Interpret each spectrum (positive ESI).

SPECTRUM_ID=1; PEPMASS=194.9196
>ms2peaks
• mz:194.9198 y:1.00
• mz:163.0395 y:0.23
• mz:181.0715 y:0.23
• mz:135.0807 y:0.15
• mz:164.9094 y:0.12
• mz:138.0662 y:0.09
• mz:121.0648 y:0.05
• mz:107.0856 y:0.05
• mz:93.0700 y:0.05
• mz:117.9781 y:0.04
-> Neutral losses: CH2O to 164.9094. It comes off at 22.5 min.

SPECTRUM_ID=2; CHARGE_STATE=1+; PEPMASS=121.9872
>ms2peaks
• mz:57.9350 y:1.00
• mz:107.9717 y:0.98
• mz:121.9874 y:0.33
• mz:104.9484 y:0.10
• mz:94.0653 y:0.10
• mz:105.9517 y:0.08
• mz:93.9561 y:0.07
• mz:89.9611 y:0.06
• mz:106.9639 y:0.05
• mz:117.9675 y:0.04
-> Reads as inorganic or metal-containing ion. Confidence 0.80. It comes off at 22.1 min.

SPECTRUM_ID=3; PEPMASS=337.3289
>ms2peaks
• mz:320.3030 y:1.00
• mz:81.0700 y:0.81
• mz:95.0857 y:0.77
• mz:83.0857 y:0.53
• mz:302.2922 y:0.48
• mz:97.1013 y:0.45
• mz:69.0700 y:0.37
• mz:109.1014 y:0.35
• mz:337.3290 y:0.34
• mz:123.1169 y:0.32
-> Tentative composition C22H42NO+. What was isolated is the M+1 isotope of that ion. Confidence 0.88. It comes off at 22.6 min.

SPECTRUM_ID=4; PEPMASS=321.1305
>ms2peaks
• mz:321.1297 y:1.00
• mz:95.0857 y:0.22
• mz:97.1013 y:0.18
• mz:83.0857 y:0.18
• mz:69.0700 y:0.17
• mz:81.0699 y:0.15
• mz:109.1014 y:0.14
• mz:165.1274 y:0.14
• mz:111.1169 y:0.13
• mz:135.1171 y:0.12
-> By mass alone: 135.1171 C10H15+, 111.1169 C8H15+, 109.1014 C8H13+, 97.1013 C7H13+, 95.0857 C7H11+, 83.0857 C6H11+, 81.0699 C6H9+, 69.0700 C5H9+. Formula candidates: C21H21OS+, score 0.20. It comes off at 22.1 min.

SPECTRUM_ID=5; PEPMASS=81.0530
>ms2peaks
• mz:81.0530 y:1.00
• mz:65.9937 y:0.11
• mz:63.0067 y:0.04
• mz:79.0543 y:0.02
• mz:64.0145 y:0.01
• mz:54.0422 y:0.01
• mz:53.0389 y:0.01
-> Not annotated. It comes off at 22.3 min.

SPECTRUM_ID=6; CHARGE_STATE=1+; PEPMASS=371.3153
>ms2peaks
• mz:268.2636 y:1.00
• mz:129.0547 y:0.58 ion:C6H9O3+
• mz:147.0655 y:0.38 ion:C6H11O4+
• mz:339.2648 y:0.34
• mz:111.0440 y:0.31 ion:C6H7O2+
• mz:101.0599 y:0.27 ion:C5H9O2+
• mz:91.0575 y:0.21
• mz:89.0597 y:0.19
• mz:285.0093 y:0.17
• mz:143.0703 y:0.14 ion:C7H11O3+
-> Composition C22H43O4+; not identified further. Class: Fatty Acyls. Confidence 0.96. It comes off at 22.3 min.

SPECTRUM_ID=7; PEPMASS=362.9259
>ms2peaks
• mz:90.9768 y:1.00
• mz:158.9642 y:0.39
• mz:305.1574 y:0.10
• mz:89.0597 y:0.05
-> Likely salt cluster ion: C5H5O10Na6+. Confidence 0.94. It comes off at 22.4 min.

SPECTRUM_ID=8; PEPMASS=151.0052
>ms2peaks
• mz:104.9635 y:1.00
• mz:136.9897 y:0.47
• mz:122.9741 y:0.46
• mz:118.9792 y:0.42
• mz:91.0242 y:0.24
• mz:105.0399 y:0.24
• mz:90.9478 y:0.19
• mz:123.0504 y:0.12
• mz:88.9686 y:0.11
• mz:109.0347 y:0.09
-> Likely iron adduct ion: FeC3H11O3+. Confidence 0.97. It comes off at 22.3 min.

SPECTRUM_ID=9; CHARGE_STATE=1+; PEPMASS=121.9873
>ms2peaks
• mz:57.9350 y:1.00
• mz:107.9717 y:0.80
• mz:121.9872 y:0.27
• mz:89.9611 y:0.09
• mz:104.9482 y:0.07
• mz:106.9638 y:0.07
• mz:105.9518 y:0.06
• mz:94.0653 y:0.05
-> Reads as inorganic or metal-containing ion. Confidence 0.80. It comes off at 22.5 min.

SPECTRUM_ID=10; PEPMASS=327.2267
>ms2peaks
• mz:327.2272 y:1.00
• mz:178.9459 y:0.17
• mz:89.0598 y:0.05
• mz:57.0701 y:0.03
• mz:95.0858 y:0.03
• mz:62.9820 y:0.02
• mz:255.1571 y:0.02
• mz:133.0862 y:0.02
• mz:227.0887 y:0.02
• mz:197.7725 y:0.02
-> By mass alone: 133.0862 C6H13O3+, 95.0858 C7H11+, 89.0598 C4H9O2+, 57.0701 C4H9+. It comes off at 22.4 min.

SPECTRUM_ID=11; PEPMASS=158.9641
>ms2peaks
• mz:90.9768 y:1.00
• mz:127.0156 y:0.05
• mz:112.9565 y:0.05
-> Reads as inorganic or metal-containing ion. Confidence 0.80. It comes off at 22.4 min.

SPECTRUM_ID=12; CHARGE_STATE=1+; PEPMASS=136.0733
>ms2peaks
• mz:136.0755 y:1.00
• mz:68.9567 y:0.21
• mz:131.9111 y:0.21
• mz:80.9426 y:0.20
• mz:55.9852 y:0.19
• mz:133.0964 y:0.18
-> Tentative composition C6H11NNaO+. It comes off at 22.1 min.

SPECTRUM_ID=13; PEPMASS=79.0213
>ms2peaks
• mz:79.0213 y:1.00 ion:precursor
• mz:63.9979 y:0.64
• mz:61.0108 y:0.22 ion:C2H5S+ (H2O lost)
• mz:62.0187 y:0.05
-> C2H6OS, seen as [M+H]+; assigned to Dimethyl sulfoxide, C[S+](C)[O-]. Confidence 0.90. It comes off at 22.4 min.
Candidates for C2H6OS [M+H]+, with the chance of each: Dimethyl sulfoxide, C[S+](C)[O-] (0.90) | not listed (0.10)

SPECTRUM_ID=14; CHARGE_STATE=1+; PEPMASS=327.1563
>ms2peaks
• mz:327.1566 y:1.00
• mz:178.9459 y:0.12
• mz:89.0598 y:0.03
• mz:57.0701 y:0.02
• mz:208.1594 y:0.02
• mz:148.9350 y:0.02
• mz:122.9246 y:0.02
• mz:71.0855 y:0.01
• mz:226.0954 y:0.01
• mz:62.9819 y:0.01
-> Tentative composition C18H24NaO4+. A better scan would help confirm this. It comes off at 22.6 min.

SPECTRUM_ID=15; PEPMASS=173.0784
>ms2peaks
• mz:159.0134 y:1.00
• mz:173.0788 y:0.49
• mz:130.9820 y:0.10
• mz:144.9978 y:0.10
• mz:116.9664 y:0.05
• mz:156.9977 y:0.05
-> Tentative composition C6H14NaO4+. This ion alone may not settle the call. Some main peaks are unassigned, so the spectrum may be mixed. It comes off at 22.6 min.

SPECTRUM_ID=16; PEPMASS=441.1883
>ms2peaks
• mz:315.1571 y:1.00 ion:C17H24NaO4+
• mz:441.1870 y:0.98 ion:precursor
• mz:208.8465 y:0.66
• mz:171.0052 y:0.58
• mz:90.9769 y:0.49
• mz:111.0444 y:0.42 ion:C6H7O2+
• mz:57.0702 y:0.38 ion:C4H9+
• mz:381.1879 y:0.33
• mz:236.2761 y:0.28
• mz:89.0598 y:0.27 ion:C4H9O2+
-> Tentative composition C23H30NaO7+. Confidence 0.73. It comes off at 22.3 min.

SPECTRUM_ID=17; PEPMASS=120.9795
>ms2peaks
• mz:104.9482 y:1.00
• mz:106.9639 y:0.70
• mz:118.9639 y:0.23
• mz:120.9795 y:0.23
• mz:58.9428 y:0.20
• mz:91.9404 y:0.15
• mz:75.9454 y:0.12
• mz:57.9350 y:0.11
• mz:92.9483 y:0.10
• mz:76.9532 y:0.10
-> Reads as inorganic or metal-containing ion. Confidence 0.80. It comes off at 22.2 min.

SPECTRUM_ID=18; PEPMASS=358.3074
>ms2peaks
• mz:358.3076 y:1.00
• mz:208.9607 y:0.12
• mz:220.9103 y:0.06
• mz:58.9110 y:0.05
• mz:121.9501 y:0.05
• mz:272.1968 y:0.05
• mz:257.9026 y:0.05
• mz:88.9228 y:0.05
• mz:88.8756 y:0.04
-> Composition C22H41NNaO+; not identified further. This ion alone may not settle the call. It comes off at 22.6 min.

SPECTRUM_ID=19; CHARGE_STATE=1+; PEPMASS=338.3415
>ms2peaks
• mz:83.0856 y:1.00 ion:C6H11+
• mz:97.1013 y:0.98 ion:C7H13+
• mz:69.0700 y:0.67 ion:C5H9+
• mz:338.3417 y:0.62 ion:precursor
• mz:95.0857 y:0.60 ion:C7H11+
• mz:57.0701 y:0.59 ion:C4H9+
• mz:111.1170 y:0.51 ion:C8H15+
• mz:71.0856 y:0.50 ion:C5H11+
• mz:81.0700 y:0.50 ion:C6H9+
• mz:135.1170 y:0.48 ion:C10H15+
-> C22H44NO+; most likely C22H43NO as [M+H]+. No structure assigned. Class: Fatty Acyls. Confidence 0.96. It comes off at 22.3 min.

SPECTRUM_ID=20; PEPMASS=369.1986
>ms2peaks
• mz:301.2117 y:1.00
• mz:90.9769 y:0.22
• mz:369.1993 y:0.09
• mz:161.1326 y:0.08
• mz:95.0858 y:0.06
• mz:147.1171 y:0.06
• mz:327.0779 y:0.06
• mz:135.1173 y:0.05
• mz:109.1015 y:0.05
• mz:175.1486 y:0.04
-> By mass alone: 161.1326 C12H17+, 147.1171 C11H15+, 135.1173 C10H15+, 95.0858 C7H11+. It comes off at 22.3 min.

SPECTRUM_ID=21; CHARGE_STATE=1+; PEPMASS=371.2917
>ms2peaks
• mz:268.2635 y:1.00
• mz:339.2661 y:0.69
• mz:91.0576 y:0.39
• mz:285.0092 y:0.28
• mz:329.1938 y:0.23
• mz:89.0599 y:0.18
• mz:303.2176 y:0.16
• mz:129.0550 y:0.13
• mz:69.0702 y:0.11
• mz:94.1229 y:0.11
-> Neutral losses: CH4O to 339.2661. By mass alone: 129.0550 C6H9O3+, 89.0599 C4H9O2+, 69.0702 C5H9+. It comes off at 22.3 min.

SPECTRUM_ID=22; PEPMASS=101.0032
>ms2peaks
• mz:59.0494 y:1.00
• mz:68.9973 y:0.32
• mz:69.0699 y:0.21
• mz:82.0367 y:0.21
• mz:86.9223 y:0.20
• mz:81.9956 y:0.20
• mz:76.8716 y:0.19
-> Composition C2H6NaOS+; not identified further. This ion alone may not settle the call. It comes off at 22.2 min.

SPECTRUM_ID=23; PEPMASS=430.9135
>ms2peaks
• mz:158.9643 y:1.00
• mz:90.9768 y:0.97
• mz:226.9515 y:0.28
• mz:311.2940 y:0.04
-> Likely salt cluster ion: C6H6O12Na7+. Confidence 0.84. It comes off at 22.2 min.

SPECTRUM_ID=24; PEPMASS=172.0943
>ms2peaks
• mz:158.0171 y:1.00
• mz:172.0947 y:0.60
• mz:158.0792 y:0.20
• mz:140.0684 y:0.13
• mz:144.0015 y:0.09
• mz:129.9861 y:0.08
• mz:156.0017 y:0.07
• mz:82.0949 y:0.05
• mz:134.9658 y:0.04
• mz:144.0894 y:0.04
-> Likely magnesium adduct ion: MgC7H16O3+. Confidence 0.76. It comes off at 22.1 min.

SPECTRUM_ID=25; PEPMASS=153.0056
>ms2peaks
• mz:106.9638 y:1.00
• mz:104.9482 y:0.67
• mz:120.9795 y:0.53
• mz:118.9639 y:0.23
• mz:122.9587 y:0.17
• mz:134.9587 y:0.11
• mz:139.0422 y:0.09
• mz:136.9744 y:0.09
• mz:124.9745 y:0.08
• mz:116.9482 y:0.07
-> Reads as inorganic or metal-containing ion. Confidence 0.80. It comes off at 22.5 min.

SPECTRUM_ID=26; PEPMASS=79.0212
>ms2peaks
• mz:79.0213 y:1.00 ion:precursor
• mz:63.9979 y:0.65
• mz:61.0108 y:0.22 ion:C2H5S+ (H2O lost)
• mz:62.0186 y:0.05
-> C2H6OS, seen as [M+H]+; assigned to Dimethyl sulfoxide, C[S+](C)[O-]. Confidence 0.90. It comes off at 22.6 min.
Candidates for C2H6OS [M+H]+, with the chance of each: Dimethyl sulfoxide, C[S+](C)[O-] (0.90) | not listed (0.10)

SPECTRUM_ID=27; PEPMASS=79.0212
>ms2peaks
• mz:79.0213 y:1.00 ion:precursor
• mz:63.9979 y:0.65
• mz:61.0108 y:0.22 ion:C2H5S+ (H2O lost)
• mz:62.0187 y:0.05
-> C2H6OS, seen as [M+H]+; assigned to Dimethyl sulfoxide, C[S+](C)[O-]. Confidence 0.90. It comes off at 22.2 min.
Candidates for C2H6OS [M+H]+, with the chance of each: Dimethyl sulfoxide, C[S+](C)[O-] (0.90) | not listed (0.10)

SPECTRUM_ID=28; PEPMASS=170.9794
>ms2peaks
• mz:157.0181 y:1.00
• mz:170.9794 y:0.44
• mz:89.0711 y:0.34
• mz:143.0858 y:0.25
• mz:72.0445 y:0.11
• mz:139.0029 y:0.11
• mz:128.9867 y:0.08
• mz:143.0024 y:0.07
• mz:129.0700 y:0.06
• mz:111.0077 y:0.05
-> No confident match or formula. It comes off at 22.5 min.

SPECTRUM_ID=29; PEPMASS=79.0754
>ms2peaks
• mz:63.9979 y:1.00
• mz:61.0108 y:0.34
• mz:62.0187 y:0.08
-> Tentative composition C3H11O2+. This ion alone may not settle the call. It comes off at 22.1 min.

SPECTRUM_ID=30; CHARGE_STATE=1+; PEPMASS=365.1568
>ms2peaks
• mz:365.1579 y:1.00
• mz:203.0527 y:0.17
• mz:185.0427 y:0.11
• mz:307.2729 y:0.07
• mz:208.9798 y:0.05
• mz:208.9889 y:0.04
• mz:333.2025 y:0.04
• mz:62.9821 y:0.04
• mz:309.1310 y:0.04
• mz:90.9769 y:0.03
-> Tentative composition C17H26NaO7+. It comes off at 22.7 min.

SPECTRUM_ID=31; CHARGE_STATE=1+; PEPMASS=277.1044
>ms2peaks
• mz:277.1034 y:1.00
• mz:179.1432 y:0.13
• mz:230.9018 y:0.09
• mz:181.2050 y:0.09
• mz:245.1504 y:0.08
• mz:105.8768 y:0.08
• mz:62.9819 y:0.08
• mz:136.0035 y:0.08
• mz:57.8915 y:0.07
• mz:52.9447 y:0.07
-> Tentative composition C13H18NaO5+. A better scan would help confirm this. It comes off at 22.2 min.

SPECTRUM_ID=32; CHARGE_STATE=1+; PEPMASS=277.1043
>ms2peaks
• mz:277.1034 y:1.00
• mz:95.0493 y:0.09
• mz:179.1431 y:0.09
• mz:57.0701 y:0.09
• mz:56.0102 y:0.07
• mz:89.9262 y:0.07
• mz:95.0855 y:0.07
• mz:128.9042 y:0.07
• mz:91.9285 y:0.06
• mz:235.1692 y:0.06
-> Tentative composition C13H18NaO5+. A better scan would help confirm this. It comes off at 22.6 min.

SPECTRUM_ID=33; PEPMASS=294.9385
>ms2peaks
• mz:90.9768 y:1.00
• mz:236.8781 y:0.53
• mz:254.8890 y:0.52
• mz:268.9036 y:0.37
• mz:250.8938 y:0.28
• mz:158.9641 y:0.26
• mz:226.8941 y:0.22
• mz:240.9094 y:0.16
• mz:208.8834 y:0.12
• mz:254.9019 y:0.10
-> Reads as inorganic or metal-containing ion. Confidence 0.80. It comes off at 22.7 min.

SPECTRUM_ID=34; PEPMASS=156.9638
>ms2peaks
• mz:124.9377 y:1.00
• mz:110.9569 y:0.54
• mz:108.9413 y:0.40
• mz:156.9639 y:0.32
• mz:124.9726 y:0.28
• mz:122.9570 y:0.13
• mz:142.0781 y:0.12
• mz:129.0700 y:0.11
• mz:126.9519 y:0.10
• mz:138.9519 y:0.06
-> Reads as inorganic or metal-containing ion. Confidence 0.80. It comes off at 22.5 min.

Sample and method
Acquired on: Q Exactive HF
Setting: river, Luxembourg monitoring
Method: LC-HRMS Q Exactive HF, positive mode
Extract: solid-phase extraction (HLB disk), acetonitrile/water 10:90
Material: river surface water
Study: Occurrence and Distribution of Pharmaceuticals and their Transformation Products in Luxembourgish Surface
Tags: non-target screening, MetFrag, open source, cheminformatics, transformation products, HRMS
